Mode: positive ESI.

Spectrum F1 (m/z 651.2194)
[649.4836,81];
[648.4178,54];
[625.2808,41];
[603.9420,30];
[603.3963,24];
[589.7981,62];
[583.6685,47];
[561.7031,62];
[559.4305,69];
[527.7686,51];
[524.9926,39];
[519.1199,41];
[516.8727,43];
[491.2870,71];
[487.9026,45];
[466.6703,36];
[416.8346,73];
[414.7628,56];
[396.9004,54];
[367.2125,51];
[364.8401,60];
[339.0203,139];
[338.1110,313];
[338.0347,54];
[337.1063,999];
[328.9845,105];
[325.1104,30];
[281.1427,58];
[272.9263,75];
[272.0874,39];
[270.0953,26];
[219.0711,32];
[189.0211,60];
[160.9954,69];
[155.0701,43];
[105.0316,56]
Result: Composition C36H36NaO10+; not identified further. This scan alone may not settle the call. Confidence 0.96. Elutes at 6.4 min.
Fragment ions: 155.0701: C8H11O3+ | 105.0316: C5H6NaO+

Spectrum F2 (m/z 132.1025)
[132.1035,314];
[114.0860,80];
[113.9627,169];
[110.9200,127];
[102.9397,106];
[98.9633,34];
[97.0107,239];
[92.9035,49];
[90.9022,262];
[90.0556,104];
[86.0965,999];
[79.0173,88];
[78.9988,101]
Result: Likely formula C6H13NO2 ([M+H]+, ion C6H14NO2+). Class: Carboxylic acids and derivatives. This scan alone may not settle the call. Confidence 0.88. Elutes at 6.3 min.
Possible structures for C6H13NO2 [M+H]+ (probability): Leucine, CC(C)CC(N)C(=O)O: 35% | something else: 65%
Fragment ions: 132.1035: precursor | 90.0556: C3H8NO2+ (C3H6 lost) | 86.0965: C5H12N+ (CH2O2 lost)

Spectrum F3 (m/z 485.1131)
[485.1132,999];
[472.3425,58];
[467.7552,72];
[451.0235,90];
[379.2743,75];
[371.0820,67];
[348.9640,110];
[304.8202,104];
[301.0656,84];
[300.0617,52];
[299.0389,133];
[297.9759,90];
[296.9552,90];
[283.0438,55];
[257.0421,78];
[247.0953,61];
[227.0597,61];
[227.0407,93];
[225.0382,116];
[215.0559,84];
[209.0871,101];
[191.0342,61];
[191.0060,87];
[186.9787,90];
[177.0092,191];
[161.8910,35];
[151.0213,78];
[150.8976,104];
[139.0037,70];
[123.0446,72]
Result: Ion formula probably C23H21F3N2NaO3S+. This ion alone may not settle the call. Confidence 0.83. Elutes at 6.6 min.
Fragment ions: 485.1132: precursor | 215.0559: C7H13F2O3S+ | 139.0037: C4H5F2OS+

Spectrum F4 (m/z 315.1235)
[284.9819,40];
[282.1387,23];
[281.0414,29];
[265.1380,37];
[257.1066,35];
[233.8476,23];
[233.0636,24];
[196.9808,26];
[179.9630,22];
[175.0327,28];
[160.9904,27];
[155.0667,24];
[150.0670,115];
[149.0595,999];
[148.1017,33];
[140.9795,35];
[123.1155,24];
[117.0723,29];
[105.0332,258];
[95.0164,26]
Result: Likely Diethylene glycol dibenzoate, O=C(OCCOCCOC(=O)c1ccccc1)c1ccccc1 (C18H18O5, [M+H]+). This scan alone may not settle the call. Confidence 0.86. Elutes at 6.2 min.
Possible structures for C18H18O5 [M+H]+ (probability): Diethylene glycol dibenzoate, O=C(OCCOCCOC(=O)c1ccccc1)c1ccccc1: 86% | something else: 14%
Fragment ions: 150.0670: C9H10O2+• | 149.0595: C9H9O2+ | 105.0332: C7H5O+ benzoyl

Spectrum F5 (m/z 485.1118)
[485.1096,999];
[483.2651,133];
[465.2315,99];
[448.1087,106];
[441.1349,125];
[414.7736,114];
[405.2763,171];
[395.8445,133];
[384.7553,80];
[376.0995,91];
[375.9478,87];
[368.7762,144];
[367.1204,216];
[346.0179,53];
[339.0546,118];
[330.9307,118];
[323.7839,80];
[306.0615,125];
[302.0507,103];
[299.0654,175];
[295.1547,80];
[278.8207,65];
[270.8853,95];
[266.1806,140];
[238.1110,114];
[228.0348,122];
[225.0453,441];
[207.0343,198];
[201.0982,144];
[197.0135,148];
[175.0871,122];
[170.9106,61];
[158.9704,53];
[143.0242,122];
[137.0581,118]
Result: Ion formula probably C23H21F3N2NaO3S+. This ion alone may not settle the call. Confidence 0.79. Elutes at 6.5 min.
Fragment ions: 485.1096: precursor | 448.1087: C22H19F3N2O3S+• | 339.0546: C16H10F2N2NaO3+

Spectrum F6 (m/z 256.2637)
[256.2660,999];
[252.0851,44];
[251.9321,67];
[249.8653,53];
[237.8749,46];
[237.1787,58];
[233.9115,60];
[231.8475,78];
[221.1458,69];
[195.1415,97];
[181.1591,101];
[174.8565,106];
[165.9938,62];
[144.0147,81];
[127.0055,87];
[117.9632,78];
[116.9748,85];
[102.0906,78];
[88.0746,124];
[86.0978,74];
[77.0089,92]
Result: Likely formula C16H33NO ([M+H]+, ion C16H34NO+). Elutes at 6.6 min.

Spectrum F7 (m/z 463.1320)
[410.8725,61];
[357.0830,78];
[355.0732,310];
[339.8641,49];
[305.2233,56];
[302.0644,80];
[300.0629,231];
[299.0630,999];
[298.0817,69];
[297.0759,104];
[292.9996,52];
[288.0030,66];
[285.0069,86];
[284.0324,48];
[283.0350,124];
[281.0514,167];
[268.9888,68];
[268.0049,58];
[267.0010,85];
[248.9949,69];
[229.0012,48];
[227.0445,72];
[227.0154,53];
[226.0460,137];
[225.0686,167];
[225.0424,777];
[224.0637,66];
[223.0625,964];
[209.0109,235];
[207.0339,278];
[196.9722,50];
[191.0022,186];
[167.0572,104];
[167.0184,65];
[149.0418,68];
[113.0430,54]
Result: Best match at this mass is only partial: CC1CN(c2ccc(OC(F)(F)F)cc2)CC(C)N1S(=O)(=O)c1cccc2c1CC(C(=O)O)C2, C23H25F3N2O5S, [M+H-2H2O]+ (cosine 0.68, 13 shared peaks). Elutes at 6.6 min.

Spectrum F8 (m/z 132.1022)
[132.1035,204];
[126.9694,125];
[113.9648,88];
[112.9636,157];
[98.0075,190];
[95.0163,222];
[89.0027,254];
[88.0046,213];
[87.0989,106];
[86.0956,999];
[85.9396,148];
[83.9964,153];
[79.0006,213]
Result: Likely formula C6H13NO2 ([M+H]+, ion C6H14NO2+). Much of the strong signal is not assigned to this ion. Elutes at 6.4 min.

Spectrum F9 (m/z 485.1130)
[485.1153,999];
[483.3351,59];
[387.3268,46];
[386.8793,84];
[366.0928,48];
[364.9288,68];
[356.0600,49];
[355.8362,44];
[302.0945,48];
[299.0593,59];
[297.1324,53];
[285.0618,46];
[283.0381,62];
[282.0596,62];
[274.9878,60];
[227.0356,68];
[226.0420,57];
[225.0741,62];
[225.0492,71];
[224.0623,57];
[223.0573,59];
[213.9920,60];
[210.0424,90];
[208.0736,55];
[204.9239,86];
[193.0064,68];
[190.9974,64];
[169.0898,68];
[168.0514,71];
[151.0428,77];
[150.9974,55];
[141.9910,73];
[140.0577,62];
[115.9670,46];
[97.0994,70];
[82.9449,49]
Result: Ion formula probably C23H21F3N2NaO3S+. This ion alone may not settle the call. Confidence 0.81. Elutes at 6.5 min.
Fragment ions: 485.1153: precursor | 151.0428: C5H11O3S+ | 140.0577: C6H8N2O2+• | 115.9670: C2N2O2S+•

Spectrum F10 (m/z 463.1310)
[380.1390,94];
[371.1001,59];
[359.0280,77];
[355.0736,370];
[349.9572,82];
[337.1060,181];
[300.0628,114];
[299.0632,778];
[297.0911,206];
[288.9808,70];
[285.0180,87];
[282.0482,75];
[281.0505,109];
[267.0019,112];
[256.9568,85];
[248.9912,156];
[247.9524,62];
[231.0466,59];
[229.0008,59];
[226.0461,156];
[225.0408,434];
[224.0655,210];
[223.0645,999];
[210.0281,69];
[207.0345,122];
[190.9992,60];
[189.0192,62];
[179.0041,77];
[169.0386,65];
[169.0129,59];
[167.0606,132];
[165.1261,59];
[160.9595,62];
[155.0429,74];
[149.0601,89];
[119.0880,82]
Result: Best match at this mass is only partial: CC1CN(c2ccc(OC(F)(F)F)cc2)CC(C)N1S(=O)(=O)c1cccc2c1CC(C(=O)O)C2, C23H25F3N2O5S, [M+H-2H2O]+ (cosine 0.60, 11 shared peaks). Elutes at 6.6 min.

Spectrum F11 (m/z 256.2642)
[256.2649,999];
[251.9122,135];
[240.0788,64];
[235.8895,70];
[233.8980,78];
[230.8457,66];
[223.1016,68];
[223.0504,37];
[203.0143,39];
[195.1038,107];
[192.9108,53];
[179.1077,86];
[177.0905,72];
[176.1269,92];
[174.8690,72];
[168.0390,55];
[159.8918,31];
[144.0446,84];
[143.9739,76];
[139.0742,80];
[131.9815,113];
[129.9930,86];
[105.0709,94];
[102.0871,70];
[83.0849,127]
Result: Ion formula probably C16H34NO+. Elutes at 6.6 min.

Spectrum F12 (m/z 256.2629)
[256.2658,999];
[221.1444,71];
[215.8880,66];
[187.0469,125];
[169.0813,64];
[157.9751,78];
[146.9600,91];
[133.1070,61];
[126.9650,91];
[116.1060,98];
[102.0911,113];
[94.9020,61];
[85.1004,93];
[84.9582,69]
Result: Ion formula probably C16H34NO+. This scan alone may not settle the call. Elutes at 6.6 min.

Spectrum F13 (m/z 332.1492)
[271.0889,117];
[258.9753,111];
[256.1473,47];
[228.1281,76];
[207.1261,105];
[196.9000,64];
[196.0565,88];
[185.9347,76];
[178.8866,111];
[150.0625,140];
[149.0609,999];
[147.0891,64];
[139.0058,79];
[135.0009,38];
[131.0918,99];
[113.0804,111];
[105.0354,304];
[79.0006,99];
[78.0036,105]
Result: Ion formula probably C18H22NO5+. Confidence 0.68. Elutes at 6.2 min.
Possible structures for C18H18O5 [M+NH4]+ (probability): Diethylene glycol dibenzoate, O=C(OCCOCCOC(=O)c1ccccc1)c1ccccc1: 30% | something else: 70%
Fragment ions: 207.1261: C12H17NO2+• | 149.0609: C9H9O2+

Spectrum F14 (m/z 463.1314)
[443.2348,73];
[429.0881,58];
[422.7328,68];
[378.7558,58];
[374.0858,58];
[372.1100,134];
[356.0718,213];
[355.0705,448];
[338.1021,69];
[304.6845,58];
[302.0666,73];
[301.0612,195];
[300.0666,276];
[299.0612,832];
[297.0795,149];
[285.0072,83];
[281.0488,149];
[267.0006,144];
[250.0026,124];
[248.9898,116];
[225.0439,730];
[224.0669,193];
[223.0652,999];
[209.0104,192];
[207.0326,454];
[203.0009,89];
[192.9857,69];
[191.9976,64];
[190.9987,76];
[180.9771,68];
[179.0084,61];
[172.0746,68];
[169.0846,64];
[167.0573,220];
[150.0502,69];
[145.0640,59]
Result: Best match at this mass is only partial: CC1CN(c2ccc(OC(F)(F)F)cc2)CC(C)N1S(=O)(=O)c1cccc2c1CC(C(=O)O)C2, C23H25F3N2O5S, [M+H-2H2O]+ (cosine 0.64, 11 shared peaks). Elutes at 6.5 min.

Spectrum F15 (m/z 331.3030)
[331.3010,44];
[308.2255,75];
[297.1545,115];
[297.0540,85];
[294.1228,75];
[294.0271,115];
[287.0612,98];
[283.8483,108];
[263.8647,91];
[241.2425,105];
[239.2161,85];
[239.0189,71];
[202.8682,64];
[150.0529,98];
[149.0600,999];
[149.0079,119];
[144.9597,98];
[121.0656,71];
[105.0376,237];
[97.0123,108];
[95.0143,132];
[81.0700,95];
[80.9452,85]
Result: Low-mass fragments fit 121.0656 C8H9O+, 81.0700 C6H9+. Elutes at 6.5 min.

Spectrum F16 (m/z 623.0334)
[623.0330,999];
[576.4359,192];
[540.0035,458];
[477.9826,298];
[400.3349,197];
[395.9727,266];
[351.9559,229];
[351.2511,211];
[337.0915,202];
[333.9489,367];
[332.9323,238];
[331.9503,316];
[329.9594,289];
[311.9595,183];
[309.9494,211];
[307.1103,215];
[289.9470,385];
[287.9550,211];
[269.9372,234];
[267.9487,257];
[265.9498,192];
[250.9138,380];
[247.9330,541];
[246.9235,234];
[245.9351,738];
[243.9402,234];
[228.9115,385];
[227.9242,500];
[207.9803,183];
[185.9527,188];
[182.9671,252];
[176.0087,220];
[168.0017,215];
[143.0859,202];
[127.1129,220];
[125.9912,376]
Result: Low-mass fragments fit 143.0859 C11H11+, 127.1129 C8H15O+. Elutes at 6.6 min.

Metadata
MS platform: maXis
Preparation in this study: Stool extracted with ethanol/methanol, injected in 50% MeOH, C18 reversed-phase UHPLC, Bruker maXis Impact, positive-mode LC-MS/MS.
Run type: pooled QC
Title: CMI - UVA Fecal Metabolomics 10.11.2018
MassIVE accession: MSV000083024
